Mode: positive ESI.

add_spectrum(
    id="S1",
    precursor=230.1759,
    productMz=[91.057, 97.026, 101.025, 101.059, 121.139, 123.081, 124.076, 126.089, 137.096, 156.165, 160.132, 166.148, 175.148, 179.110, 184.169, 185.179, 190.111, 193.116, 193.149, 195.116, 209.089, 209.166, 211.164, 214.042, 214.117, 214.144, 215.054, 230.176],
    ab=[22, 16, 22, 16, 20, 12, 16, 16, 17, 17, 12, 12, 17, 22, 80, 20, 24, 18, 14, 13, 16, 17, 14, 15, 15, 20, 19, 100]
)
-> Best ion formula, uncertain: C12H24NO3+. Elutes at 2.7 min.

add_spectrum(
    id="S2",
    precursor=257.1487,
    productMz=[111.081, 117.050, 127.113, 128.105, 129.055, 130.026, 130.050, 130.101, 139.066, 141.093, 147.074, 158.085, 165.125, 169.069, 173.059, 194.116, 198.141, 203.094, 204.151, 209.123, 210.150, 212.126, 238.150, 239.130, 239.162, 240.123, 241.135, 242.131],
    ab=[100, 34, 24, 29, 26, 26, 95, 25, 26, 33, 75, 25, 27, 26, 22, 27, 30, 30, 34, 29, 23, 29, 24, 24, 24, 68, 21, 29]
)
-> Losses from the precursor: NH3 to 240.123, CH3NO to 212.126, C5H7NO3 to 128.105. Small ions: 127.113 C8H15O+. Elutes at 2.7 min.

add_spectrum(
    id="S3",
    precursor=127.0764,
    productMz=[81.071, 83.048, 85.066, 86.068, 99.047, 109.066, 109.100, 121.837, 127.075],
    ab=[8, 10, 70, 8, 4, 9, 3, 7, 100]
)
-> C7H11O2+; most likely C7H10O2 as [M+H]+. No structure assigned. Likely class: Organooxygen compounds. (p = 0.77). Elutes at 2.6 min.
Structure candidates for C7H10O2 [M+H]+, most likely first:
5-methylhex-4-ene-2,3-dione, CC(=O)C(=O)C=C(C)C: 0.28
3-methylhex-3-ene-2,5-dione, CC(=O)C=C(C)C(C)=O: 0.12
hept-3-ene-2,6-dione, CC(=O)C=CCC(C)=O: 0.04
none of these: 0.56
Fragment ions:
81.071: C6H9+ (CH2O2 lost)
83.048: C5H7O+ (C2H4O lost)
85.066: C5H9O+ (C2H2O lost)
109.066: C7H9O+ (H2O lost)
127.075: precursor

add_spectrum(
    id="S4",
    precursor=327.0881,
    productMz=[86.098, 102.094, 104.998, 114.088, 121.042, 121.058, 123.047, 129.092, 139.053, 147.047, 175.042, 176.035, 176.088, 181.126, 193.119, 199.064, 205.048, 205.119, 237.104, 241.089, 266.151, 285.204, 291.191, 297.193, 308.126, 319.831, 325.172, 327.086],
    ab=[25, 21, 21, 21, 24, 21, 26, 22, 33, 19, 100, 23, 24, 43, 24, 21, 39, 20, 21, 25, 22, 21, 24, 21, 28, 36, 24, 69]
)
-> Losses from the precursor: C3H2O3 to 241.089. Small ions: 86.098 C5H12N+. Often a marker: 86.098 (leucine or isoleucine immonium); isomers are possible. Elutes at 2.7 min.

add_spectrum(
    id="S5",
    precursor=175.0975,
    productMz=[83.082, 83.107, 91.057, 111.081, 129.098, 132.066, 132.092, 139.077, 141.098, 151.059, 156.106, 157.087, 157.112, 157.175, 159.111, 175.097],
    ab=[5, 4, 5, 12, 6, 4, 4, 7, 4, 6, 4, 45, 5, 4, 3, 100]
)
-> C8H15O4+; most likely C8H14O4 as [M+H]+. No structure assigned. (p = 0.88). Elutes at 2.7 min.
Fragment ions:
111.081: C7H11O+ (CH2O2 + H2O lost)
139.077: C8H11O2+ (2 H2O lost)
157.087: C8H13O3+ (H2O lost)
175.097: precursor

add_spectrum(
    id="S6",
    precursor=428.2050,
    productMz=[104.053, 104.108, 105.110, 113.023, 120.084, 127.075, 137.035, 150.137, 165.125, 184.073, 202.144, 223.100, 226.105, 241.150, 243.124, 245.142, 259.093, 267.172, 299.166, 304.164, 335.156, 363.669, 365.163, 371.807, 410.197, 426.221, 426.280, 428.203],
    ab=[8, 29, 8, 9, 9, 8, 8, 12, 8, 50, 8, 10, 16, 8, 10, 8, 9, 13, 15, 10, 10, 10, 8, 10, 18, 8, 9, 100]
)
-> Tentatively the lipid LPC 9:1;O2 (C17H34NO9P, [M+H]+). This scan alone may not settle the call. (p = 0.68). Elutes at 2.6 min.
Fragment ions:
104.108: C5H14NO+
113.023: C5H5O3+
127.075: C7H11O2+
137.035: C4H10O3P+
184.073: C5H15NO4P+
202.144: C10H20NO3+
243.124: C12H19O5+
259.093: C8H20O7P+
267.172: C12H28O4P+
304.164: C14H27NO4P+
410.197: C17H33NO8P+ (H2O lost)
428.203: precursor

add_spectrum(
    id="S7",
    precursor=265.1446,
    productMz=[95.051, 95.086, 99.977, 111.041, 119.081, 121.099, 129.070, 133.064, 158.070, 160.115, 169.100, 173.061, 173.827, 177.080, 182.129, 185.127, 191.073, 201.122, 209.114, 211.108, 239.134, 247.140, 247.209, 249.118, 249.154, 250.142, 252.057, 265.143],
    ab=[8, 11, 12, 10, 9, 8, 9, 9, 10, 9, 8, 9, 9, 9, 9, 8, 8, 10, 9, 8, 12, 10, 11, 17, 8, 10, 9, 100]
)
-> Best ion formula, uncertain: C15H21O4+. This scan alone may not settle the call. Elutes at 2.5 min.

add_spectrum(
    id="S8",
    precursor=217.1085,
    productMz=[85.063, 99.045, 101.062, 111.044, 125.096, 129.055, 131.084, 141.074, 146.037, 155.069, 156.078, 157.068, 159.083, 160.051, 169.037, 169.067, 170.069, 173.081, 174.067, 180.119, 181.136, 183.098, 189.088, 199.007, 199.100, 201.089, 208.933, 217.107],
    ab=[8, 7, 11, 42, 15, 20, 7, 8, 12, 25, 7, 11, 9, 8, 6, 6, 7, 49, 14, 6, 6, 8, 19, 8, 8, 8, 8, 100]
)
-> The ion is C10H17O5+. This scan alone may not settle the call. Elutes at 2.7 min.

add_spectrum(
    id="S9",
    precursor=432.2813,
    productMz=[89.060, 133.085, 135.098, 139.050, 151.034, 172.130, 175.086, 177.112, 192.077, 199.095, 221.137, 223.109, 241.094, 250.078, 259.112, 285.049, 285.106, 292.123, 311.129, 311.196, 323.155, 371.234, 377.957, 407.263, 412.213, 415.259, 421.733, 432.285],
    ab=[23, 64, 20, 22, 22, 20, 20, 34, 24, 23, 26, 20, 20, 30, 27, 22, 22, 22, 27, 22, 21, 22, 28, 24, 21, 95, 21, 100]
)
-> The ion is C18H42NO10+. This scan alone may not settle the call. Elutes at 2.6 min.

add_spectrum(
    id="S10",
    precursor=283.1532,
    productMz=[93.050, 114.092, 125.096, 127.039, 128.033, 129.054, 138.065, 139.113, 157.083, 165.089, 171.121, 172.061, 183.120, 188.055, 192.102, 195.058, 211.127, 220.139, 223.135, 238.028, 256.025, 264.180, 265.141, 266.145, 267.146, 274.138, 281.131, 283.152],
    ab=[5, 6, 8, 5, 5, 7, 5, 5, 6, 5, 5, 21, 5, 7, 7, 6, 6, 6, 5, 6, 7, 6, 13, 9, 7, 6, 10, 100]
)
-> Best ion formula, uncertain: C15H23O5+. This scan alone may not settle the call. Elutes at 2.5 min.

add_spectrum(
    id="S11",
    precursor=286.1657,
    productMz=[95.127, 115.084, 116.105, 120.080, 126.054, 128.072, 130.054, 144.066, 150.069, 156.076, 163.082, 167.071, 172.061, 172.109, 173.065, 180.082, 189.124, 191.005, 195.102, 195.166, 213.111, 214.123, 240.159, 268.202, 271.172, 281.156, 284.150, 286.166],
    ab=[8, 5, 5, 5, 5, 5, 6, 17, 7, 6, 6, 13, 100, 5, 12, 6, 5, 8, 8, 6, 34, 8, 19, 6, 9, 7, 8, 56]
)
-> C14H24NO5+; most likely C14H23NO5 as [M+H]+. No structure assigned. Likely class: Carboxylic acids and derivatives. This scan alone may not settle the call. (p = 0.90). Elutes at 2.5 min.
Fragment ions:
120.080: C8H10N+
126.054: C6H8NO2+
128.072: C6H10NO2+
144.066: C6H10NO3+
167.071: C9H11O3+
172.061: C7H10NO4+
195.102: C11H15O3+ (C3H9NO2 lost)
213.111: C11H17O4+ (C3H7NO lost)
214.123: C14H16NO+ (H8O4 lost)
240.159: C13H22NO3+ (CH2O2 lost)
286.166: precursor

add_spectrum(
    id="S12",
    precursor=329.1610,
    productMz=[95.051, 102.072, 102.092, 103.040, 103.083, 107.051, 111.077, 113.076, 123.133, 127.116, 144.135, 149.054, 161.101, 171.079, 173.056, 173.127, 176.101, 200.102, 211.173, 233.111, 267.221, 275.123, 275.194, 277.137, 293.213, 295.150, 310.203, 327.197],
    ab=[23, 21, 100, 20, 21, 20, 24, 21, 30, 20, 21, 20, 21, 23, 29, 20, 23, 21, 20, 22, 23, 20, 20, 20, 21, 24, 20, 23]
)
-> Best ion formula, uncertain: C16H25O7+. This scan alone may not settle the call. Much of the strong signal is not assigned to this ion. Elutes at 2.6 min.

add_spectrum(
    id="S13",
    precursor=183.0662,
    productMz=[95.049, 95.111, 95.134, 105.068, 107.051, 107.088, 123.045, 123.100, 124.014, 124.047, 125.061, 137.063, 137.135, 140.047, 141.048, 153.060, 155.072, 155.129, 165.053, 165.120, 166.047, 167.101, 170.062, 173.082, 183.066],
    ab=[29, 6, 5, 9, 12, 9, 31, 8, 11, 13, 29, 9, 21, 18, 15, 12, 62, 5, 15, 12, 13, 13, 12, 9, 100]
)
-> C9H11O4+; most likely C9H10O4 as [M+H]+. No structure assigned. (p = 0.89). Elutes at 2.7 min.
Structure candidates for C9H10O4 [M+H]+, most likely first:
3-acetyl-7,9-dioxatricyclo[4.2.1.02,4]nonan-5-one, CC(=O)C1C2C(=O)C3OCC(O3)C12: 0.05
6-oxaspiro[4.5]decane-4,7,10-trione, O=C1CCC(=O)C2(CCCC2=O)O1: 0.05
2-hydroxy-4,6-dimethoxybenzaldehyde, COc1cc(O)c(C=O)c(OC)c1: 0.04
Syringaldehyde, COc1cc(C=O)cc(OC)c1O: 0.03
none of these: 0.83
Fragment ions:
95.049: C6H7O+ (C3H4O3 lost)
107.051: C7H7O+ (C2H4O3 lost)
123.045: C7H7O2+ (C2H4O2 lost)
125.061: C7H9O2+ (C2H2O2 lost)
155.072: C8H11O3+ (CO lost)
165.053: C9H9O3+ (H2O lost)
183.066: precursor

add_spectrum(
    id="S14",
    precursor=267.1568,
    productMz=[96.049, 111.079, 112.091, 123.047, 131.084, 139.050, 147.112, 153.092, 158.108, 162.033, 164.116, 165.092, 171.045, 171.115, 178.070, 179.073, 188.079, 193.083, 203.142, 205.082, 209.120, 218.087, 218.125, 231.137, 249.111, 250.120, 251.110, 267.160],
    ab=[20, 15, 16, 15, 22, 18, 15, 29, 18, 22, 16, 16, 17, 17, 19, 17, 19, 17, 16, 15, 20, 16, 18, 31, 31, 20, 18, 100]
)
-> Best ion formula, uncertain: C15H23O4+. This scan alone may not settle the call. Much of the strong signal is not assigned to this ion. Elutes at 2.5 min.

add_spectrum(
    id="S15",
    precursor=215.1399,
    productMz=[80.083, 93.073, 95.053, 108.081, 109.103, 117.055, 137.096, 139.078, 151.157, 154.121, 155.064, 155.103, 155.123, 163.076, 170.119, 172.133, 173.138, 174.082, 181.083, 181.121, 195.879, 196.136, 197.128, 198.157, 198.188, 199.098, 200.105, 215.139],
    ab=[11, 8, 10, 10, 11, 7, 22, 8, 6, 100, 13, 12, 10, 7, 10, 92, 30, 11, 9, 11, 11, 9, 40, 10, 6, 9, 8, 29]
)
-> Tentatively Dethiobiotin, CC1NC(=O)NC1CCCCCC(=O)O (C10H18N2O3, [M+H]+). This scan alone may not settle the call. (p = 0.69). Elutes at 2.6 min.
Structure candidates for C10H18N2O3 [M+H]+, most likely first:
Dethiobiotin, CC1NC(=O)NC1CCCCCC(=O)O: 0.69
none of these: 0.31
Fragment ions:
108.081: C7H10N+
117.055: C5H9O3+ (C5H10N2 lost)
137.096: C9H13O+ (CH6N2O2 lost)
154.121: C9H16NO+ (CH3NO2 lost)
170.119: C9H16NO2+ (CH3NO lost)
172.133: C9H18NO2+ (HNCO lost)
197.128: C10H17N2O2+ (H2O lost)
215.139: precursor

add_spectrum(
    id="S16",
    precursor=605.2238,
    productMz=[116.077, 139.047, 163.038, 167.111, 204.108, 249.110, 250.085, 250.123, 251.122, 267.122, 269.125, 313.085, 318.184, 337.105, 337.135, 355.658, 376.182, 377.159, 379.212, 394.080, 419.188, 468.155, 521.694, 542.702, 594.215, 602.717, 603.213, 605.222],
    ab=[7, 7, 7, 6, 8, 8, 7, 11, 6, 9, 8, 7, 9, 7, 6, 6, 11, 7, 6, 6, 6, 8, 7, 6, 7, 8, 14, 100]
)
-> Best ion formula, uncertain: C28H38NaO13+. This scan alone may not settle the call. (p = 0.80). Elutes at 2.7 min.
Structure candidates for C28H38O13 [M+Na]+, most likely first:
Lyoniresinol 9'-glucoside, COc1cc(C2c3c(cc(OC)c(O)c3OC)CC(CO)C2COC2OC(CO)C(O)C(O)C2O)cc(OC)c1O: 0.41
Lyoniresinol 9-glucoside, COc1cc(C2c3c(cc(OC)c(O)c3OC)CC(COC3OC(CO)C(O)C(O)C3O)C2CO)cc(OC)c1O: 0.07
5,5'-Dimethoxylariciresinol 4-O-glucoside, COc1cc(CC2COC(c3cc(OC)c(OC4OC(CO)C(O)C(O)C4O)c(OC)c3)C2CO)cc(OC)c1O: 0.06
Tortoside B (Manglieside E), COc1cc(C2OCC(Cc3cc(OC)c(OC4OC(CO)C(O)C(O)C4O)c(OC)c3)C2CO)cc(OC)c1O: 0.03
none of these: 0.43
Fragment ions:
269.125: C10H21O8+
337.105: C18H18NaO5+
605.222: precursor

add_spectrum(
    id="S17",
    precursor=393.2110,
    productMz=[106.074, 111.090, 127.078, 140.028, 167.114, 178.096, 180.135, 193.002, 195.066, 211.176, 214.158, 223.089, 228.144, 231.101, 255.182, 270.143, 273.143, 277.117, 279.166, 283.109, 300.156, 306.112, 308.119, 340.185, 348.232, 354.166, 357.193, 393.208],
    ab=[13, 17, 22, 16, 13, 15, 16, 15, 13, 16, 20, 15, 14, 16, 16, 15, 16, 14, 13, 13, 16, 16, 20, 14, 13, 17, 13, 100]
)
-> Best ion formula, uncertain: C16H34NaO9+. This ion alone may not settle the call. Elutes at 2.5 min.

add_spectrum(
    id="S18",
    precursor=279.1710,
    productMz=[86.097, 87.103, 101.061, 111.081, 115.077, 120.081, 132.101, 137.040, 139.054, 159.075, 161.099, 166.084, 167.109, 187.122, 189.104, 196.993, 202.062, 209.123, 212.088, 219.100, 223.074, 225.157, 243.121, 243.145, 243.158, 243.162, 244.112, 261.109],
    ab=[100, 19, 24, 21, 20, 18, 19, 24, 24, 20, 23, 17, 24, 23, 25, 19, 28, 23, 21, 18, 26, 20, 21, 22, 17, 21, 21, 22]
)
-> Small ions: 115.077 C6H11O2+, 86.097 C5H12N+. Often a marker: 86.097 (leucine or isoleucine immonium); isomers are possible. Ranked ion formulas (unconfirmed): C15H23N2O3+, score 0.16. Elutes at 2.7 min.

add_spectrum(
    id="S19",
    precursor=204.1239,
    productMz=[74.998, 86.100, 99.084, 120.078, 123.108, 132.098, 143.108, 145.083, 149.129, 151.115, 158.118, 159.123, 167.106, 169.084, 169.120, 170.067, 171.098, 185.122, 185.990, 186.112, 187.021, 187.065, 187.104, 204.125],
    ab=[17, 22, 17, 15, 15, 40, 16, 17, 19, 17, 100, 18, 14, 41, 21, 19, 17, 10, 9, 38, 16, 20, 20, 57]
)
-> Best ion formula, uncertain: C9H18NO4+. Elutes at 2.6 min.

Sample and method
Organism: Homo sapiens
MS platform: maXis
Run details: method: reverse phase C18, positive ESI, Maxis Impact II; time: Week 11; material: skin swab, armpit; clinical group: healthy
Title: Lululemon clothes study
Repository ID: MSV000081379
